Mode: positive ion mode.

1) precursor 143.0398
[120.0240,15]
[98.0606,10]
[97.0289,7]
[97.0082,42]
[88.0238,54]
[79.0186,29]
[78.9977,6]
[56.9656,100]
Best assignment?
Small ions: 98.0606 C5H8NO+. Retention 23.1 min.

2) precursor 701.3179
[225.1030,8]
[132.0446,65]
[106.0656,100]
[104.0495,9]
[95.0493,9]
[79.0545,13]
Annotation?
Small ions: 106.0656 C7H8N+, 104.0495 C7H6N+, 79.0545 C6H7+. Retention 23.1 min.

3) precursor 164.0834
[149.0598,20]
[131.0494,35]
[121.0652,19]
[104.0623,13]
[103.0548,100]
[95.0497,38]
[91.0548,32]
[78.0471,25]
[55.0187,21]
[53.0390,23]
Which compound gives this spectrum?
Losses from the precursor: C2H4O2 to 104.0623. Small ions: 103.0548 C8H7+, 95.0497 C6H7O+, 91.0548 C7H7+. Possible markers: 91.0548 (benzyl or tropylium). Retention 23.2 min.

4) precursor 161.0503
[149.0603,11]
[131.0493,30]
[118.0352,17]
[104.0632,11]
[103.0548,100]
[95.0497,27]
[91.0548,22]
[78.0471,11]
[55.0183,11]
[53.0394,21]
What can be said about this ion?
No annotation. Retention 23.2 min.

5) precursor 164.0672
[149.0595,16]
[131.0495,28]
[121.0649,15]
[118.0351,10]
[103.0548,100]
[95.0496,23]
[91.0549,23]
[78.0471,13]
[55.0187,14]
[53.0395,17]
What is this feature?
Small ions: 103.0548 C8H7+, 95.0496 C6H7O+, 91.0549 C7H7+. Possible markers: 91.0549 (benzyl or tropylium). Retention 23.3 min.

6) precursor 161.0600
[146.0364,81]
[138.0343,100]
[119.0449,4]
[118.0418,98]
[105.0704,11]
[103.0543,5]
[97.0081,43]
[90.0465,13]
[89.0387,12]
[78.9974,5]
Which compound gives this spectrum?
Assigned ions: 105.0704 C8H9+, 103.0543 C8H7+, 89.0387 C7H5+. Likely formula C10H8O2 ([M+H]+, ion C10H9O2+). Retention 23.3 min.
Candidates, with the chance of each: 2-Methoxycinnamic acid, COc1ccccc1C=CC(=O)O as [M+H-H2O]+ (0.09) | 2-(4-methoxyphenyl)cycloprop-2-en-1-one, COc1ccc(-c2cc2=O)cc1 as [M+H]+ (0.04) | CCc1c2oc3c(cccc13)O2 as [M+H]+ (0.04) | something else (0.83)

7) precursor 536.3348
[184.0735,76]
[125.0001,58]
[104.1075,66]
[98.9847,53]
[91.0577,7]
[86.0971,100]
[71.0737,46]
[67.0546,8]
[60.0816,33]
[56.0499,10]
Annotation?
Peaks explained: 184.0735 C5H15NO4P+, 125.0001 C2H6O4P+, 104.1075 C5H14NO+, 98.9847 H4O4P+, 86.0971 C5H12N+, 60.0816 C3H10N+. Likely formula C26H50NO8P ([M+H]+, ion C26H51NO8P+). Class: Glycerophospholipids. Retention 23.3 min.

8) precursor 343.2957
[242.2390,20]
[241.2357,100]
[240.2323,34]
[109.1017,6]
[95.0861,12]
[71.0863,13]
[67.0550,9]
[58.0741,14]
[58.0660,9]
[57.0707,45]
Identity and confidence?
Fragments: 240.2323 C15H30NO+, 57.0707 C4H9+. The ion is C19H39N2O3+. Some main peaks are unassigned, so the spectrum may be mixed. Retention 23.3 min.

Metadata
Mass spectrometer: Thermo-Fisher Q-Orbitrap MS/MS
Preparation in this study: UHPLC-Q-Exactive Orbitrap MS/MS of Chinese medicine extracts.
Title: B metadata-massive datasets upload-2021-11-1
